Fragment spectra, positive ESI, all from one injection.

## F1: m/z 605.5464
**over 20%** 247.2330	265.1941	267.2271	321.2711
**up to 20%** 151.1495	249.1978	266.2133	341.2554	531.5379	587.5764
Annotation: Composition C39H73O4+; not identified further. This scan alone may not settle the call. Eluted at 68.0 min.

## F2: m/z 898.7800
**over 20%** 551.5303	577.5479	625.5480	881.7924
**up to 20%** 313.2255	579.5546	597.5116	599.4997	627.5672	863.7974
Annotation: Best ion formula, uncertain: C57H104NO6+. Likely class: Glycerolipids. This scan alone may not settle the call. Estimated probability 0.89. Eluted at 67.9 min.
Assigned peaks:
- m/z 577.5479 C38H73O3+
- m/z 597.5116 C36H69O6+
- m/z 599.4997 C39H67O4+
- m/z 625.5480 C42H73O3+
- m/z 627.5672 C42H75O3+

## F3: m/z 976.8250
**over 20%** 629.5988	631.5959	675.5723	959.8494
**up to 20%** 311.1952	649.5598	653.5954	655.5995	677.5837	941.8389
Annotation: Best ion formula, uncertain: C63H110NO6+. Eluted at 68.0 min.
Assigned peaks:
- m/z 631.5959 C42H79O3+
- m/z 653.5954 C48H77+
- m/z 655.5995 C44H79O3+
- m/z 675.5723 C46H75O3+
- m/z 677.5837 C46H77O3+

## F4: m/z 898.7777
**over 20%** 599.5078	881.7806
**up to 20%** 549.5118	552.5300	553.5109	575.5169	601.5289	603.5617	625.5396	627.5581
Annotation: Best ion formula, uncertain: C57H104NO6+. Estimated probability 0.75. Eluted at 66.9 min.
Assigned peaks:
- m/z 552.5300 C35H70NO3+
- m/z 553.5109 C35H69O4+
- m/z 575.5169 C34H71O6+
- m/z 603.5617 C40H75O3+
- m/z 625.5396 C38H73O6+
- m/z 627.5581 C38H75O6+

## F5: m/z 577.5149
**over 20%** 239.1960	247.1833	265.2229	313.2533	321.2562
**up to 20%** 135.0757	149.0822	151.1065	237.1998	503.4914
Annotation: Composition C37H69O4+; not identified further. This scan alone may not settle the call. Eluted at 67.7 min.

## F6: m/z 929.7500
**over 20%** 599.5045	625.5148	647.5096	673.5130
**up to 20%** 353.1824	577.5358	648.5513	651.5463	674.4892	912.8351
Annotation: Composition C59H102NaO6+; not identified further. Likely class: Glycerolipids. This scan alone may not settle the call. Estimated probability 0.97. Eluted at 67.4 min.
Assigned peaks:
- m/z 673.5130 C43H70NaO4+

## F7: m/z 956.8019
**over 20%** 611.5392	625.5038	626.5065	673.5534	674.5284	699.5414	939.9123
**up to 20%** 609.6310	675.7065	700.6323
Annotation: Best ion formula, uncertain: C63H106NO5+. This scan alone may not settle the call. Estimated probability 0.71. Eluted at 67.5 min.
Assigned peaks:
- m/z 609.6310 C44H81+
- m/z 611.5392 C41H71O3+
- m/z 626.5065 C40H68NO4+
- m/z 673.5534 C46H73O3+
- m/z 700.6323 C49H82NO+

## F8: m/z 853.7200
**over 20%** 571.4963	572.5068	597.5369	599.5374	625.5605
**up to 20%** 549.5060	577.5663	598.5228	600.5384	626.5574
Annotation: C53H98NaO6+; most likely C53H98O6 as [M+Na]+. No structure assigned. Likely class: Glycerolipids. This scan alone may not settle the call. Estimated probability 0.85. Eluted at 67.6 min.
Assigned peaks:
- m/z 571.4963 C34H67O6+
- m/z 597.5369 C37H73O5+

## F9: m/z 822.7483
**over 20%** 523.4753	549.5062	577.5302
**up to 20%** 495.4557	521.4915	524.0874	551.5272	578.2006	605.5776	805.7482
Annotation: Best ion formula, uncertain: C51H100NO6+. Likely class: Glycerolipids. Estimated probability 0.86. Eluted at 67.4 min.
Assigned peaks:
- m/z 523.4753 C33H63O4+

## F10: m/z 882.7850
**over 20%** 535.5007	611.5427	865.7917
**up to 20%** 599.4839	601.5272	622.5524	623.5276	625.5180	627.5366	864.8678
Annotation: Best ion formula, uncertain: C57H104NO5+. This scan alone may not settle the call. Estimated probability 0.73. Eluted at 68.2 min.
Assigned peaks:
- m/z 535.5007 C35H67O3+
- m/z 611.5427 C41H71O3+
- m/z 625.5180 C41H69O4+

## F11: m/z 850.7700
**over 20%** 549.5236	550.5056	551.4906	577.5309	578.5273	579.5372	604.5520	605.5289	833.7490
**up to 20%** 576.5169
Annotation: Best ion formula, uncertain: C53H102NO6+. The selected precursor is its M+2 isotope peak. Estimated probability 0.64. Eluted at 67.4 min.

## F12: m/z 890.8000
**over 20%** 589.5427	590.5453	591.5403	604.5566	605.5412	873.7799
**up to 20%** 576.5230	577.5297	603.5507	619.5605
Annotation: Best ion formula, uncertain: C56H106NO6+. The selected precursor is its M+2 isotope peak. Estimated probability 0.65. Eluted at 68.3 min.

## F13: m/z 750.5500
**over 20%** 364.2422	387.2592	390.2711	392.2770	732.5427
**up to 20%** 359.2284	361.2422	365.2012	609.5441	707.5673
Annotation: Neutral losses: H2O to 732.5427. Candidate ion formulas, none certain: C43H76NO9+, score 0.52. The first would be C43H75NO9 as [M+H]+. Under C43H76NO9+: peaks explained: 732.5427 C43H74NO8+, 609.5441 C38H73O5+. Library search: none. Eluted at 67.3 min.

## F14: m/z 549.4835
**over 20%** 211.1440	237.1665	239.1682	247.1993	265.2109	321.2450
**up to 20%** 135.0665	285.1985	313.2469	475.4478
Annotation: Best ion formula, uncertain: C35H65O4+. This scan alone may not settle the call. Eluted at 67.5 min.

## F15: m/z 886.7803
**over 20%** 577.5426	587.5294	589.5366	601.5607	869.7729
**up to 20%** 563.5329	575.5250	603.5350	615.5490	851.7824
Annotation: Best ion formula, uncertain: C56H104NO6+. Estimated probability 0.86. Eluted at 67.1 min.
Assigned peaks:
- m/z 563.5329 C37H71O3+
- m/z 575.5250 C34H71O6+
- m/z 589.5366 C35H73O6+
- m/z 603.5350 C39H71O4+
- m/z 615.5490 C37H75O6+

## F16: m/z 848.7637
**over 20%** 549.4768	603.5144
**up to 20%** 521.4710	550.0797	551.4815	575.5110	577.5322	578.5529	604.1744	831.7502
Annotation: Best ion formula, uncertain: C53H102NO6+. Likely class: Glycerolipids. Estimated probability 0.83. Eluted at 67.3 min.

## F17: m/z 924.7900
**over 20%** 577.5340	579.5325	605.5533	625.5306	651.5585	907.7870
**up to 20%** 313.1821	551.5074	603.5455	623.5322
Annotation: Best ion formula, uncertain: C59H106NO6+. Estimated probability 0.74. Eluted at 68.2 min.
Assigned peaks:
- m/z 551.5074 C35H67O4+
- m/z 577.5340 C41H69O+
- m/z 579.5325 C37H71O4+
- m/z 603.5455 C43H71O+
- m/z 605.5533 C39H73O4+
- m/z 623.5322 C42H71O3+
- m/z 625.5306 C38H73O6+
- m/z 651.5585 C40H75O6+

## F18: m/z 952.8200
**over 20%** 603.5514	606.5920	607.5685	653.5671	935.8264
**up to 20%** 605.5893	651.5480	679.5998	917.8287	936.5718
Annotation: Best ion formula, uncertain: C61H110NO6+. Estimated probability 0.85. Eluted at 68.4 min.
Assigned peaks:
- m/z 605.5893 C40H77O3+
- m/z 606.5920 C43H76N+
- m/z 607.5685 C39H75O4+
- m/z 651.5480 C40H75O6+
- m/z 653.5671 C40H77O6+

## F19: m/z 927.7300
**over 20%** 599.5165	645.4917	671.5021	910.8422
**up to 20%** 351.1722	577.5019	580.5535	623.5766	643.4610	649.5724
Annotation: Best ion formula, uncertain: C61H99O6+. Eluted at 67.0 min.
Assigned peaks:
- m/z 351.1722 C26H23O+
- m/z 577.5019 C40H65O2+
- m/z 623.5766 C43H75O2+
- m/z 645.4917 C43H65O4+
- m/z 671.5021 C45H67O4+

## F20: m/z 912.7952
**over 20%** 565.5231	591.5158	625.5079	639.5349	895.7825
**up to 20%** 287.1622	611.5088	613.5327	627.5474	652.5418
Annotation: Composition C58H106NO6+; not identified further. Likely class: Glycerolipids. Estimated probability 0.98. Eluted at 68.3 min.
Assigned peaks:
- m/z 287.1622 C18H23O3+
- m/z 565.5231 C36H69O4+
- m/z 613.5327 C37H73O6+
- m/z 627.5474 C38H75O6+
- m/z 639.5349 C42H71O4+

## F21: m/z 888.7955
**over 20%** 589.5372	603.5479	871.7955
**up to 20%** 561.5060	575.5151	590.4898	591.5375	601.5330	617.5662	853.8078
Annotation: Best ion formula, uncertain: C56H106NO6+. Estimated probability 0.83. Eluted at 68.2 min.
Assigned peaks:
- m/z 589.5372 C35H73O6+
- m/z 603.5479 C36H75O6+
- m/z 617.5662 C37H77O6+

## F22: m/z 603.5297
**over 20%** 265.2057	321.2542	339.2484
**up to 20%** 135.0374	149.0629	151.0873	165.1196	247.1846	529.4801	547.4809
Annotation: Best ion formula, uncertain: C39H71O4+. This scan alone may not settle the call. Eluted at 67.5 min.

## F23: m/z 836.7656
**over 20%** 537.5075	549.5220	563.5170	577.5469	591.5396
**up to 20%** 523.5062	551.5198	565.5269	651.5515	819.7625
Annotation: Best ion formula, uncertain: C52H102NO6+. This scan alone may not settle the call. Estimated probability 0.83. Eluted at 68.3 min.
Assigned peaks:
- m/z 523.5062 C34H67O3+
- m/z 549.5220 C36H69O3+
- m/z 577.5469 C38H73O3+
- m/z 651.5515 C40H75O6+

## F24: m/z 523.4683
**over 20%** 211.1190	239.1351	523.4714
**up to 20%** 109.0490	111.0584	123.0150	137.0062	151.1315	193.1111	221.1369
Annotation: Best ion formula, uncertain: C33H63O4+. This scan alone may not settle the call. Eluted at 67.8 min.

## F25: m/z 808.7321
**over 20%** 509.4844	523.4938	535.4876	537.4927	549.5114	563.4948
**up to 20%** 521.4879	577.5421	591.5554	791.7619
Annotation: Best ion formula, uncertain: C50H98NO6+. Estimated probability 0.74. Eluted at 66.9 min.
Assigned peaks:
- m/z 521.4879 C34H65O3+
- m/z 563.4948 C36H67O4+

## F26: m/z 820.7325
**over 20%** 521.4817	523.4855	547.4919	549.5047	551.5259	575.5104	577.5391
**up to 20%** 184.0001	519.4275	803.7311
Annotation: Best ion formula, uncertain: C51H98NO6+. This scan alone may not settle the call. Estimated probability 0.73. Eluted at 66.9 min.
Assigned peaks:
- m/z 547.4919 C32H67O6+

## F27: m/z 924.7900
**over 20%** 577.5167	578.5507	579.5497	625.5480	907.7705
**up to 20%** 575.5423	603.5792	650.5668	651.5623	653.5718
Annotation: Best ion formula, uncertain: C59H106NO6+. Estimated probability 0.74. Eluted at 67.0 min.
Assigned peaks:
- m/z 575.5423 C38H71O3+
- m/z 577.5167 C37H69O4+
- m/z 578.5507 C37H72NO3+
- m/z 579.5497 C41H71O+
- m/z 603.5792 C44H75+
- m/z 625.5480 C42H73O3+
- m/z 650.5668 C40H76NO5+
- m/z 651.5623 C44H75O3+
- m/z 653.5718 C40H77O6+
- m/z 907.7705 C59H103O6+

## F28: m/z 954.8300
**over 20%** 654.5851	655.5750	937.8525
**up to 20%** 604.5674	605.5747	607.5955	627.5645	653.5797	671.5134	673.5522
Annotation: Best ion formula, uncertain: C61H110NO6+. The selected precursor is its M+2 isotope peak. Eluted at 68.4 min.

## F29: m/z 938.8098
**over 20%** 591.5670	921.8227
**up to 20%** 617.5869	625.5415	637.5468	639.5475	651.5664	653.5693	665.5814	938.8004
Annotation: Best ion formula, uncertain: C60H108NO6+. Estimated probability 0.65. Eluted at 68.1 min.
Assigned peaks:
- m/z 591.5670 C39H75O3+
- m/z 617.5869 C41H77O3+
- m/z 625.5415 C38H73O6+
- m/z 637.5468 C43H73O3+
- m/z 639.5475 C39H75O6+
- m/z 651.5664 C44H75O3+
- m/z 653.5693 C40H77O6+
- m/z 665.5814 C45H77O3+

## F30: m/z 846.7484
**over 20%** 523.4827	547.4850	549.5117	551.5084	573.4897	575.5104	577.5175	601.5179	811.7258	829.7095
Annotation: Best ion formula, uncertain: C53H100NO6+. Estimated probability 0.87. Eluted at 66.9 min.
Assigned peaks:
- m/z 547.4850 C32H67O6+
- m/z 573.4897 C37H65O4+
- m/z 577.5175 C37H69O4+
- m/z 601.5179 C39H69O4+

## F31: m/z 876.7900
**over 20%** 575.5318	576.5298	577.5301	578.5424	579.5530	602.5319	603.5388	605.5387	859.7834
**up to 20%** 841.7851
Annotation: Best ion formula, uncertain: C55H106NO6+. Estimated probability 0.61. Eluted at 68.2 min.
Assigned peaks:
- m/z 575.5318 C38H71O3+
- m/z 576.5298 C37H70NO3+
- m/z 578.5424 C37H72NO3+
- m/z 602.5319 C35H72NO6+

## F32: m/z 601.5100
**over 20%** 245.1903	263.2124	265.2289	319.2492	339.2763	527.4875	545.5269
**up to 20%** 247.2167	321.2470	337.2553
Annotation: Candidate ion formulas, none certain: C34H69N2O6+, score 0.19. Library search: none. Eluted at 67.8 min.

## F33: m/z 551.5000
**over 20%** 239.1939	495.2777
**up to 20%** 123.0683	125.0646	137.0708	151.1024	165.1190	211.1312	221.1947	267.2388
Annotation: Composition C35H67O4+; not identified further. This scan alone may not settle the call. Eluted at 68.0 min.

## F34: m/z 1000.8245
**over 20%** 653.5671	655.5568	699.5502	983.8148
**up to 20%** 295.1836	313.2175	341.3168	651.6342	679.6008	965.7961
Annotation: Best ion formula, uncertain: C65H110NO6+. Estimated probability 0.74. Eluted at 67.3 min.
Assigned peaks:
- m/z 313.2175 C21H29O2+
- m/z 341.3168 C25H41+
- m/z 651.6342 C46H83O+
- m/z 655.5568 C43H75O4+
- m/z 679.6008 C46H79O3+
- m/z 699.5502 C44H75O6+
- m/z 965.7961 C65H105O5+

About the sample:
Organism or sample type: Homo sapiens
Acquired on: LTQ Orbitrap Velos
Preparation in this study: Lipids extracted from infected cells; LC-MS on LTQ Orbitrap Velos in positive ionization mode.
Sample metadata: method: lipidomics, positive ionization, LTQ Orbitrap Velos; time: 12 h post-infection; treatment: mock infection; strain: 2B4; dose: MOI 5; material: cells
Study: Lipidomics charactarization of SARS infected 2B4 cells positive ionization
Tags: proteomics
